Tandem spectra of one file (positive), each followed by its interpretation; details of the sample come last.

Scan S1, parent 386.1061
99.0445;5 C5H7O2+
132.0811;8 C9H10N+
156.0810;6 C11H10N+
160.0760;19 C10H10NO+
170.0969;21
171.1045;100
172.1078;8
174.0917;43
175.0985;8
186.0921;5 C12H12NO+
188.0709;5 C11H10NO2+ (loss of C9H10O3S)
202.0868;4 C12H12NO2+ (loss of C8H8O3S)
203.0944;67 C12H13NO2+•
204.0979;5
234.0589;7 C12H12NO2S+ (loss of C8H8O3)
307.1210;8
371.0828;19 C19H17NO5S+•
386.1063;58 C20H20NO5S+ precursor
Result: C20H20NO5S+; most likely C20H19NO5S as [M+H]+. No structure assigned. Likely class: Naphthalenes. Confidence 0.87. tR 24.4 min.

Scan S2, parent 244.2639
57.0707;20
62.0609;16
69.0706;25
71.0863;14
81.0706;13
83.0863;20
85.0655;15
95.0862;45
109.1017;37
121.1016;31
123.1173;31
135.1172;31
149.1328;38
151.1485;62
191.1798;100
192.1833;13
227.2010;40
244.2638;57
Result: Ion formula probably C15H34NO+. This spectrum alone may not be enough to confirm it. tR 24.4 min.

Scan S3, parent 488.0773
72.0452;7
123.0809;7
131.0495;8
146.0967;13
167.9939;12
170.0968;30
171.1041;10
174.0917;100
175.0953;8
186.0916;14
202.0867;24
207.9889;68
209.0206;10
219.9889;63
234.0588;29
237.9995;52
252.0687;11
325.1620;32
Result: Small ions: 146.0967 C10H12N+, 123.0809 C8H11O+, 72.0452 C3H6NO+. tR 24.4 min.

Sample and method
Source given for the study: environmental samples
Material: fracking fluid
Method: amino acid targeted analysis
Dataset: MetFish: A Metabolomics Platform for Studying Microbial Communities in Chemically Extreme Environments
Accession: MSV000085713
